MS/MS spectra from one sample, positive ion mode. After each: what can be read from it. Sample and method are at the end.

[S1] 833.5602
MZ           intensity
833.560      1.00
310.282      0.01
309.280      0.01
Ion formula probably C42H82NaO14+. This ion alone may not settle the call. Retention 8.4 min.

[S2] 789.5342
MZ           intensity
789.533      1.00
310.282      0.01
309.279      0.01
Composition C40H78NaO13+; not identified further. This ion alone may not settle the call. Retention 8.4 min.

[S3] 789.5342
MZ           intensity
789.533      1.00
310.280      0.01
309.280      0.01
Composition C40H78NaO13+; not identified further. This ion alone may not settle the call. Retention 8.4 min.

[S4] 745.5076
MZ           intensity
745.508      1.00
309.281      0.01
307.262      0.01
Ion C38H74NaO12+, likely [M+Na]+ of C38H74O12; structure open. This ion alone may not settle the call. (p = 0.89). Retention 8.5 min.
Peak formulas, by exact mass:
745.508: precursor
307.262: C20H35O2+

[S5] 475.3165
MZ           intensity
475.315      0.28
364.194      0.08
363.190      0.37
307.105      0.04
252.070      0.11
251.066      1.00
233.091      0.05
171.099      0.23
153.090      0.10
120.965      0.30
Ion C23H49NaO6P+, likely [M+Na]+ of C23H49O6P; structure open. Class: Organic phosphoric acids and derivatives. (p = 0.79). Retention 8.7 min.
Peak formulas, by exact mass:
475.315: precursor
363.190: C15H33NaO6P+
251.066: C7H17NaO6P+
233.091: C8H19NaO4P+
171.099: C7H16NaO3+
153.090: C9H13O2+

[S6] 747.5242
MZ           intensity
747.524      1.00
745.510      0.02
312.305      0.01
Ion formula probably C38H76NaO12+. A better scan would help confirm this. Retention 8.9 min.

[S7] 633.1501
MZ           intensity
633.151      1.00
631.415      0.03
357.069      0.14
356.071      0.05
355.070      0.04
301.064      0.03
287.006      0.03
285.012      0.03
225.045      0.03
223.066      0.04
Ion formula probably C33H31Cl2N4O3S+. A better scan would help confirm this. (p = 0.70). Retention 9.0 min.
Peak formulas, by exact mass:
633.151: precursor
355.070: C15H17Cl2N4O2+
287.006: C13H13Cl2OS+
223.066: C8H16ClN2OS+
Structure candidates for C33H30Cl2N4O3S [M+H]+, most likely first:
Cc1cc(C)c(C2C(C#N)=C(N)N(c3ccc(Cl)c([N+](=O)[O-])c3)C3=C2C(=O)CC(C)(C)C3)cc1CSc1ccc(Cl)cc1, p=0.08
Cc1cc(CSc2ccc(Cl)cc2)c(C)c(C2C(C#N)=C(N)N(c3cc([N+](=O)[O-])ccc3Cl)C3=C2C(=O)CC(C)(C)C3)c1, p=0.04
Cc1cc(C)c(C2C(C#N)=C(N)N(c3cc([N+](=O)[O-])ccc3Cl)C3=C2C(=O)CC(C)(C)C3)cc1CSc1ccc(Cl)cc1, p=0.04
Cc1cc(C)c(C2C(C#N)=C(N)N(c3ccc(Cl)cc3[N+](=O)[O-])C3=C2C(=O)CC(C)(C)C3)cc1CSc1ccc(Cl)cc1, p=0.03
Cc1cc(CSc2ccc(Cl)cc2)c(C)c(C2C(C#N)=C(N)N(c3ccc(Cl)c([N+](=O)[O-])c3)C3=C2C(=O)CC(C)(C)C3)c1, p=0.03
not listed, p=0.78

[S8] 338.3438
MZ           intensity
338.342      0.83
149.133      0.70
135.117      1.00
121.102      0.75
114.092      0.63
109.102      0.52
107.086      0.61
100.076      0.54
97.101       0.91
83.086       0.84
Ion C22H44NO+, likely [M+H]+ of C22H43NO; structure open. (p = 0.97). Retention 9.3 min.
Peak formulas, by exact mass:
338.342: precursor
149.133: C11H17+
135.117: C10H15+
121.102: C9H13+
114.092: C6H12NO+
109.102: C8H13+
107.086: C8H11+
100.076: C5H10NO+
97.101: C7H13+
83.086: C6H11+

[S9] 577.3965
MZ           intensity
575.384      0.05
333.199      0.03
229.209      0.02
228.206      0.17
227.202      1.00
Ion formula probably C30H57O10+. A better scan would help confirm this. Retention 9.5 min.

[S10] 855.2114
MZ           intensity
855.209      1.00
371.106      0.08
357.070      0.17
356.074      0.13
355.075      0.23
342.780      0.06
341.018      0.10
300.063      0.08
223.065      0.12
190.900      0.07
Reads as siloxane background ion. A better scan would help confirm this. (p = 0.93). Retention 10.4 min.

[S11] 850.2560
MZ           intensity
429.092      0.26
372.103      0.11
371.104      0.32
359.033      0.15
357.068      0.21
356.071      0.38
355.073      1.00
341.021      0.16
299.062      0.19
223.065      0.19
Reads as siloxane background ion. (p = 0.95). Retention 10.4 min.

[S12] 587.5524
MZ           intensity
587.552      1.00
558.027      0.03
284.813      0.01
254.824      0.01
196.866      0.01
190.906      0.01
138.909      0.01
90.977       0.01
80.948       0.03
Reads as inorganic or metal-containing ion. (p = 0.65). Retention 10.4 min.

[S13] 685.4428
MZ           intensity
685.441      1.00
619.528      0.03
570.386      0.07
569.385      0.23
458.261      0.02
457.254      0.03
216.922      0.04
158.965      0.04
Ranked ion formulas (unconfirmed): C39H61N2O8+, score 0.08. Retention 10.7 min.

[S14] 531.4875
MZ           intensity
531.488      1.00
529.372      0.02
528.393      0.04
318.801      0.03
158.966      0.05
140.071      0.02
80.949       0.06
Composition C32H64N2NaO2+; not identified further. This ion alone may not settle the call. Retention 10.8 min.

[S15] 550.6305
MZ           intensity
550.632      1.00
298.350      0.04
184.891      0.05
Reads as inorganic or metal-containing ion. A better scan would help confirm this. (p = 0.68). Retention 10.8 min.

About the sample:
Source given for the study: Marine Sediment
Mass spectrometer: impact
This injection: method: C18 RP-UHPLC, positive mode, Bruker maXis Impact; material: marine reef sediment; extract: 50% methanol
Data set: SEED Sediment Samples Dec 2018
Repository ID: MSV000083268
